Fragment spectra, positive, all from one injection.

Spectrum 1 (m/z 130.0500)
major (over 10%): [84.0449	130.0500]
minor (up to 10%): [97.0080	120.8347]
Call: Ion C5H8NO3+, likely [M+H]+ of C5H7NO3; structure open. (p = 0.77). Elutes at 4.7 min.
Chance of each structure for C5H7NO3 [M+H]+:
  Pyroglutamic acid, O=C1CCC(C(=O)O)N1 (0.27)
  none of these (0.73)
Peak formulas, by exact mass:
  130.0500 C5H8NO3+ precursor
  84.0449 C4H6NO+ loss of CH2O2

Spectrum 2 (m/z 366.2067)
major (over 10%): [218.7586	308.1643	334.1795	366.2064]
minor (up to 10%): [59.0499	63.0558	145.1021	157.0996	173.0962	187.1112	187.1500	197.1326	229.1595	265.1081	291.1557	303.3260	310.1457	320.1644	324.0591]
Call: Best ion formula, uncertain: C23H28NO3+. Elutes at 4.4 min.

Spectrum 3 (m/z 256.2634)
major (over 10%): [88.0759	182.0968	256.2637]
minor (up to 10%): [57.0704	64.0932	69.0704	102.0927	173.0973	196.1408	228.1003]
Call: Ion C16H34NO+, likely [M+H]+ of C16H33NO; structure open. Elutes at 4.6 min.

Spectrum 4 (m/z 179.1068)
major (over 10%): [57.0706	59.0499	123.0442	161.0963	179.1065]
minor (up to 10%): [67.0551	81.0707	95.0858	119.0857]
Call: Tentatively 4-tert-Butylbenzoic acid, CC(C)(C)c1ccc(C(=O)O)cc1 (C11H14O2, [M+H]+). (p = 0.60). Elutes at 4.5 min.
Chance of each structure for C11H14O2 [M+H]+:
  4-tert-Butylbenzoic acid, CC(C)(C)c1ccc(C(=O)O)cc1 (0.60)
  none of these (0.40)
Peak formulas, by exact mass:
  179.1065 C11H15O2+ precursor
  161.0963 C11H13O+ loss of H2O
  123.0442 C7H7O2+ loss of C4H8
  119.0857 C9H11+ loss of C2H4O2
  95.0858 C7H11+ loss of C4H4O2
  81.0707 C6H9+ loss of C5H6O2
  67.0551 C5H7+
  59.0499 C3H7O+
  57.0706 C4H9+

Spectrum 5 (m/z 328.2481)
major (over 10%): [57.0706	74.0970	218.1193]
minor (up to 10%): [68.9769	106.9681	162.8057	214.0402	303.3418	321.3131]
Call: Ion C18H34NO4+, likely [M+H]+ of C18H33NO4; structure open. This scan alone may not settle the call. (p = 0.87). Elutes at 4.5 min.
Peak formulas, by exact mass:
  74.0970 C4H12N+
  57.0706 C4H9+

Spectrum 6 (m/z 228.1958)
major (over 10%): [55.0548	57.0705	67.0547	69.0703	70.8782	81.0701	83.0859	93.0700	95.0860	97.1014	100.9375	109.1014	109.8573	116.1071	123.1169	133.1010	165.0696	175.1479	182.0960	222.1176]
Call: Ion C13H26NO2+, likely [M+NH4]+ of C13H22O2; structure open. (p = 0.71). Elutes at 4.4 min.
Chance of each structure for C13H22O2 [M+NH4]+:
  [(5Z,9Z)-undeca-5,9-dienyl] acetate, CC=CCCC=CCCCCOC(C)=O (0.11)
  decyl prop-2-ynoate, C#CC(=O)OCCCCCCCCCC (0.04)
  none of these (0.85)
Peak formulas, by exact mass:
  175.1479 C13H19+ loss of 2 H2O + NH3
  133.1010 C10H13+ loss of C3H13NO2
  123.1169 C9H15+
  109.1014 C8H13+
  97.1014 C7H13+
  95.0860 C7H11+
  93.0700 C7H9+
  83.0859 C6H11+
  81.0701 C6H9+
  69.0703 C5H9+
  67.0547 C5H7+
  57.0705 C4H9+
  55.0548 C4H7+

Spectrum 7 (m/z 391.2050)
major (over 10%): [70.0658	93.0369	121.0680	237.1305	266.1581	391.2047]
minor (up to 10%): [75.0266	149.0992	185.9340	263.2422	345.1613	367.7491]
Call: Ranked ion formulas (unconfirmed): C21H31N2O3S+ (62% of fragment height). The first would be C21H30N2O3S as [M+H]+. Under C21H31N2O3S+: main product ions: 266.1581 C15H24NOS+, 237.1305 C14H21OS+, 149.0992 C7H17OS+, 121.0680 C5H13OS+, 93.0369 C3H9OS+, 75.0266 C3H7S+, 70.0658 C4H8N+. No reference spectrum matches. Elutes at 4.4 min.

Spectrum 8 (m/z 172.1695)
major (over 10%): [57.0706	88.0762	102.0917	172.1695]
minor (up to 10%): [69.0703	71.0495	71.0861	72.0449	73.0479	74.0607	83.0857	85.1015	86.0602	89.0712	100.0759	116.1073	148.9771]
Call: [M+H]+ of C10H21NO, probably Decanamide, CCCCCCCCCC(N)=O. Likely class: Fatty Acyls. (p = 0.73). Elutes at 4.6 min.
Chance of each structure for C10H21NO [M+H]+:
  Decanamide, CCCCCCCCCC(N)=O (0.73)
  none of these (0.27)
Peak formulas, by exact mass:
  172.1695 C10H22NO+ precursor
  116.1073 C6H14NO+ loss of C4H8
  102.0917 C5H12NO+ loss of C5H10
  88.0762 C4H10NO+ loss of C6H12
  85.1015 C6H13+ loss of C4H9NO
  83.0857 C6H11+ loss of C4H11NO
  74.0607 C3H8NO+ loss of C7H14
  72.0449 C3H6NO+
  71.0861 C5H11+
  71.0495 C4H7O+
  69.0703 C5H9+
  57.0706 C4H9+

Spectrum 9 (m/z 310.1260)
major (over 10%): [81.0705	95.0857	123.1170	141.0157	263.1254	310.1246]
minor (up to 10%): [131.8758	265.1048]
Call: Best ion formula, uncertain: C13H21NNaO6+. (p = 0.62). Elutes at 4.4 min.
Peak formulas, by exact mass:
  310.1246 C13H21NNaO6+ precursor
  265.1048 C12H18NaO5+ loss of CH3NO
  141.0157 C4H6NaO4+
  123.1170 C9H15+
  95.0857 C7H11+
  81.0705 C6H9+

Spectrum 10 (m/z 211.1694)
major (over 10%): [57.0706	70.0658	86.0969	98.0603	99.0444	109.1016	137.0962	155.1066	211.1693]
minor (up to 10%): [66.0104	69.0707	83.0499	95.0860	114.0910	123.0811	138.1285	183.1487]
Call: Neutral losses: C4H8 to 155.1066. By mass alone: 155.1066 C9H15O2+, 137.0962 C9H13O+, 123.0811 C8H11O+, 109.1016 C8H13+, 99.0444 C5H7O2+. Formula: undetermined. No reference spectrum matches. Elutes at 4.3 min.

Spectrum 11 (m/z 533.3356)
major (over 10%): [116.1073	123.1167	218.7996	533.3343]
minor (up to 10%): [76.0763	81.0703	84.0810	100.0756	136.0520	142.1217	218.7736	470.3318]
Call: By mass alone: 123.1167 C9H15+, 116.1073 C6H14NO+, 84.0810 C5H10N+, 76.0763 C3H10NO+. Ranked ion formulas (unconfirmed): C26H50N2O7P+ (71% of fragment height). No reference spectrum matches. Elutes at 4.3 min.

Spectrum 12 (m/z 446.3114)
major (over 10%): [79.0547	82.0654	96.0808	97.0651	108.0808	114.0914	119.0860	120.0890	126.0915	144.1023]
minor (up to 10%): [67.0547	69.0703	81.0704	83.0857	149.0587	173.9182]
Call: Ranked ion formulas (unconfirmed): C23H44NO7+ (85% of fragment height). Under C23H44NO7+: assigned ions: 144.1023 C7H14NO2+, 126.0915 C7H12NO+, 119.0860 C9H11+, 114.0914 C6H12NO+, 108.0808 C7H10N+, 97.0651 C6H9O+, 96.0808 C6H10N+, 83.0857 C6H11+, 82.0654 C5H8N+, 81.0704 C6H9+, 79.0547 C6H7+, 69.0703 C5H9+, 67.0547 C5H7+. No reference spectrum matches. Elutes at 4.3 min.

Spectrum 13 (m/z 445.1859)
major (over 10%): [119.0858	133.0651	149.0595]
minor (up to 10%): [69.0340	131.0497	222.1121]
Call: Ion C24H29O8+, likely [M+H]+ of C24H28O8; structure open. (p = 0.74). Elutes at 4.3 min.
Peak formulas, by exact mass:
  149.0595 C9H9O2+
  133.0651 C9H9O+
  119.0858 C9H11+
  69.0340 C4H5O+

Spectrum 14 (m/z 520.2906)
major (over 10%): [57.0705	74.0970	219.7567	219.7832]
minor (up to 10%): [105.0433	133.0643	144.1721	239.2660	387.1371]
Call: By mass alone: 74.0970 C4H12N+, 57.0705 C4H9+. Ranked ion formulas (unconfirmed): C28H42NO8+ (41% of fragment height). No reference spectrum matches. Elutes at 4.5 min.

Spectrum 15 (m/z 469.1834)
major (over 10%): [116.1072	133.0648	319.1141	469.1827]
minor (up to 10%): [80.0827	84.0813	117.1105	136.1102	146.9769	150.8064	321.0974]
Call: Ion formula C24H30NaO8+; adduct and structure open. This scan alone may not settle the call. (p = 0.94). Elutes at 4.5 min.
Peak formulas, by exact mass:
  469.1827 C24H30NaO8+ precursor
  133.0648 C9H9O+

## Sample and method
Listed for the study as a whole: Botrytis cinerea, Bacillus subtilis
Acquired on: Q Exactive HF
Study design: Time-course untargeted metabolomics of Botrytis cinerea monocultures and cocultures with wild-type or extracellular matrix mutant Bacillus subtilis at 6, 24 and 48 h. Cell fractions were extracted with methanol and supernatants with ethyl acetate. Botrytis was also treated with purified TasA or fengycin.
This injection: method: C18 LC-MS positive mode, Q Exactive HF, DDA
Data set: Botrytis-Bacillus - Interaction
Accession: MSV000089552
